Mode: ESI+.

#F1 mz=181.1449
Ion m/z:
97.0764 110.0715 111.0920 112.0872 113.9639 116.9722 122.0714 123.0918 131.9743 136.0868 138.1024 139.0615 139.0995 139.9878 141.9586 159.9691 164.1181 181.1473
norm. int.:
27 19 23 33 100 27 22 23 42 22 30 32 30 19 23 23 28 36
Tentative composition C9H17N4+. This spectrum alone may not be enough to confirm it. Much of the strong signal is not assigned to this ion. It comes off at 7.7 min.

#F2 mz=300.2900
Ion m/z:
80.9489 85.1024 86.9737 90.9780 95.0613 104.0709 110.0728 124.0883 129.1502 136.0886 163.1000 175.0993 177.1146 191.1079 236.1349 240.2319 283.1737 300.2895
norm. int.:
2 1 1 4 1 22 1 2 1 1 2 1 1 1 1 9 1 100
Tentative composition C18H38NO2+. Confidence 0.84. It comes off at 7.7 min.
Assigned peaks: m/z 104.0709 C4H10NO2+; m/z 240.2319 C15H30NO+ (loss of C3H8O); m/z 300.2895 precursor

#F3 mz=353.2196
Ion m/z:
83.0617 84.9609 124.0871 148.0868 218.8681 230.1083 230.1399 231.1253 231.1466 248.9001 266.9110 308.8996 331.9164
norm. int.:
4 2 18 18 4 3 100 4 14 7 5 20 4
Reads as magnesium adduct ion (MgC13H35N3O4S+). Confidence 0.71. It comes off at 7.9 min.

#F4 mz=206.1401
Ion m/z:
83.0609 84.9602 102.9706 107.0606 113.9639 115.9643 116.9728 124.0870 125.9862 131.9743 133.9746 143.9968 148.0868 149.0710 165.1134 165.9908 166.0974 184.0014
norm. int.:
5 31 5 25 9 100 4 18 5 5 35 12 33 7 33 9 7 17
Composition C10H16N5+; not identified further. A better scan would help confirm this. Much of the strong signal is not assigned to this ion. It comes off at 7.8 min.

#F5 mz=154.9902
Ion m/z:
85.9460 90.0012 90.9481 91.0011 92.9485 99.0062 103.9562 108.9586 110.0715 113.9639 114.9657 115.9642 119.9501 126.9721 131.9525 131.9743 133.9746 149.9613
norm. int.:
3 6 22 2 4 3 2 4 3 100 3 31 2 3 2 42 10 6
Likely inorganic or metal-containing ion. Confidence 0.80. It comes off at 7.8 min.

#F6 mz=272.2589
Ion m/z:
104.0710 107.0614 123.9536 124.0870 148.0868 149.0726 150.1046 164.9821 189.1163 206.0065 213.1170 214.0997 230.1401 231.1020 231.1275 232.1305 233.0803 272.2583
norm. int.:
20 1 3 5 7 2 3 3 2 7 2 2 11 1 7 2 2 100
C16H34NO2+; most likely C16H33NO2 as [M+H]+. No structure assigned. It comes off at 7.7 min.

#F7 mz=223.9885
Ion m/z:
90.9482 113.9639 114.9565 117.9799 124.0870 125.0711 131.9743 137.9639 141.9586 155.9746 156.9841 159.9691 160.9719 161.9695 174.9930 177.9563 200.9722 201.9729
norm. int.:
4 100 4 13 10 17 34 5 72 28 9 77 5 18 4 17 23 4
Likely inorganic or metal-containing ion. Confidence 0.80. It comes off at 7.9 min.

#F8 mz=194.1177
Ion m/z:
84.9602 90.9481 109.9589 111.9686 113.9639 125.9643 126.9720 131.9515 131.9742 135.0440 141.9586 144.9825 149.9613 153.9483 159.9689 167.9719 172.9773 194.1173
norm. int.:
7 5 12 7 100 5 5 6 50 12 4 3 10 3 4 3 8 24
Tentative composition C11H16NO2+. Much of the strong signal is not assigned to this ion. It comes off at 7.9 min.

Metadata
Organism or sample type: Homo sapiens
Mass spectrometer: Q Exactive
Preparation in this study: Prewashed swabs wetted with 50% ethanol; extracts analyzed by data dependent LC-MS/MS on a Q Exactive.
Extract: 50% ethanol swab
Material: skin and surface swab
Data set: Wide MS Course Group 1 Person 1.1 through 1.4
